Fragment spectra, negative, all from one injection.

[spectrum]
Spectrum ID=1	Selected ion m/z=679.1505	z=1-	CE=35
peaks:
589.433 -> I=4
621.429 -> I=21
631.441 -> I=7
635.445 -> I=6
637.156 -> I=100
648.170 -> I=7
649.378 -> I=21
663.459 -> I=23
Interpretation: The ion is C30H31O18-. A better scan would help confirm this. Much of the strong signal is not assigned to this ion. Elutes at 48.5 min.

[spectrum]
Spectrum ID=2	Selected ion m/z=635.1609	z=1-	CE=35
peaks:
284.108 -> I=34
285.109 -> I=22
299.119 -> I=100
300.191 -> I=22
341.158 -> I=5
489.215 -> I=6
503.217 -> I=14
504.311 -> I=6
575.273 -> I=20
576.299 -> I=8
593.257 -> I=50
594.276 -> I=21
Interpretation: The ion is C29H31O16-. A better scan would help confirm this. Much of the strong signal is not assigned to this ion. Elutes at 48.5 min.

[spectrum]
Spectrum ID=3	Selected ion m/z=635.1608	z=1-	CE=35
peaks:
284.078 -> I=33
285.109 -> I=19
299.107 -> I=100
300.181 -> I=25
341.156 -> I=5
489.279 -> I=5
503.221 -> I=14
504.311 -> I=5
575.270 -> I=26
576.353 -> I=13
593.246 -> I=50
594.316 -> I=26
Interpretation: The ion is C29H31O16-. A better scan would help confirm this. Much of the strong signal is not assigned to this ion. Elutes at 48.6 min.

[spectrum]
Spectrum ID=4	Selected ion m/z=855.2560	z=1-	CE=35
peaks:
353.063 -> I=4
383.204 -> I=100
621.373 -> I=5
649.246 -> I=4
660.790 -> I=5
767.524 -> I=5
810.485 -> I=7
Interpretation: Ion formula probably C38H47O22-. A better scan would help confirm this. Elutes at 48.6 min.

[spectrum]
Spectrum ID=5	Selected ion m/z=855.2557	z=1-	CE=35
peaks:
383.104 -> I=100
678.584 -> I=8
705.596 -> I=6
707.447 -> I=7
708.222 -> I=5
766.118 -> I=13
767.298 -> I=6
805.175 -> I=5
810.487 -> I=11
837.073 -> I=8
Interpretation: Ion formula probably C38H47O22-. Elutes at 48.6 min.
Peak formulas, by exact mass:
- 383.104: C10H23O15-

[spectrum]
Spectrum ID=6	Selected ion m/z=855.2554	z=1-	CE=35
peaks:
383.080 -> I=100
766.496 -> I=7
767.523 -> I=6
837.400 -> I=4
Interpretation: Ion formula probably C38H47O22-. A better scan would help confirm this. Elutes at 48.7 min.

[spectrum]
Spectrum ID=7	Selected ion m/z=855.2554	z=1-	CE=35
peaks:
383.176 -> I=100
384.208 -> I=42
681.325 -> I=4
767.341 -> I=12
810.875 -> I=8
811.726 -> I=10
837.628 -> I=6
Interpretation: Ion formula probably C38H47O22-. A better scan would help confirm this. Much of the strong signal is not assigned to this ion. Elutes at 48.7 min.

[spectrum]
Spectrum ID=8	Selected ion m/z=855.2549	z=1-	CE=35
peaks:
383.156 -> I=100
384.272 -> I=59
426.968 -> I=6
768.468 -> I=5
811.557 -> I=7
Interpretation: Ion formula probably C38H47O22-. A better scan would help confirm this. Elutes at 48.7 min.
Peak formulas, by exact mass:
- 383.156: C15H27O11-

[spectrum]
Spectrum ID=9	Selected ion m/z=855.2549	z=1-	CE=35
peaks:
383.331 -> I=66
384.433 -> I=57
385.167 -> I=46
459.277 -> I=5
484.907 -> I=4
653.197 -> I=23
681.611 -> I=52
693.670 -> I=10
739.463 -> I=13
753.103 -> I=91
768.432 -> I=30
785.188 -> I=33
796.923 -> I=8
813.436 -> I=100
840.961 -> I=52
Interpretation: Ion formula probably C38H47O22-. A better scan would help confirm this. Much of the strong signal is not assigned to this ion. Elutes at 48.7 min.

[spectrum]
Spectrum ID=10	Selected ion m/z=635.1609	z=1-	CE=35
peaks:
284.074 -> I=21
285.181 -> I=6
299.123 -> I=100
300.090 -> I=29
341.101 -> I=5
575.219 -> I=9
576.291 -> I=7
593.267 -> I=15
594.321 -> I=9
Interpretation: Ion formula probably C29H31O16-. A better scan would help confirm this. Much of the strong signal is not assigned to this ion. Elutes at 48.7 min.

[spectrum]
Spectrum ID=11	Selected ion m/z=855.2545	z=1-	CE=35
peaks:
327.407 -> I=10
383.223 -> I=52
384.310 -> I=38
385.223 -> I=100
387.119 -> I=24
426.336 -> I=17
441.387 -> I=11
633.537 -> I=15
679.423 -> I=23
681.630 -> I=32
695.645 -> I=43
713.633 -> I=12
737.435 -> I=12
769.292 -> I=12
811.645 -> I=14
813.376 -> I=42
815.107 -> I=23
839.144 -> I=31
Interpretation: Ion formula probably C38H47O22-. A better scan would help confirm this. Much of the strong signal is not assigned to this ion. Elutes at 48.7 min.

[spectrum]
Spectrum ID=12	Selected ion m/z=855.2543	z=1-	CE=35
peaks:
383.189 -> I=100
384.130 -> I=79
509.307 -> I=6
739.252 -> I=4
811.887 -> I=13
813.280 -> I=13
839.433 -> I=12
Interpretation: Ion formula probably C38H47O22-. A better scan would help confirm this. Elutes at 48.8 min.

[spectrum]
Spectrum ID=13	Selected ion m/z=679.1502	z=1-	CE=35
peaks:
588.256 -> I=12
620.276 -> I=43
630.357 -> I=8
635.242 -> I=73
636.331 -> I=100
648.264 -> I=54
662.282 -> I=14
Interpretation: The ion is C30H31O18-. A better scan would help confirm this. Much of the strong signal is not assigned to this ion. Elutes at 49.0 min.

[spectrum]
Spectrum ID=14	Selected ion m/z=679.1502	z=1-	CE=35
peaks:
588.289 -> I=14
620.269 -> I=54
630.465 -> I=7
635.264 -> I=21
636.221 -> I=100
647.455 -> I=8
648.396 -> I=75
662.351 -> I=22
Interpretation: The ion is C30H31O18-. A better scan would help confirm this. Much of the strong signal is not assigned to this ion. Elutes at 49.0 min.

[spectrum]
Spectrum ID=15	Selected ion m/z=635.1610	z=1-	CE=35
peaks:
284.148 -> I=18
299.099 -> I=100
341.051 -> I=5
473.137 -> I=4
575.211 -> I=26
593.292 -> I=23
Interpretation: Ion formula probably C29H31O16-. A better scan would help confirm this. Elutes at 49.0 min.
Peak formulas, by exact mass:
- 299.099: C10H19O10-
- 341.051: C14H13O10-

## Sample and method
Listed for the study as a whole: Petroselinum crispum, blank sample
Instrument: LTQ-FT (Thermo Fisher Scientific)
Sample metadata: treatment: cultivation shelf grown, 15N labeled; cultivar: Paramount; tissue: shoot; organism: Petroselinum crispum
Data set: LC-MS analysis of parsley
Repository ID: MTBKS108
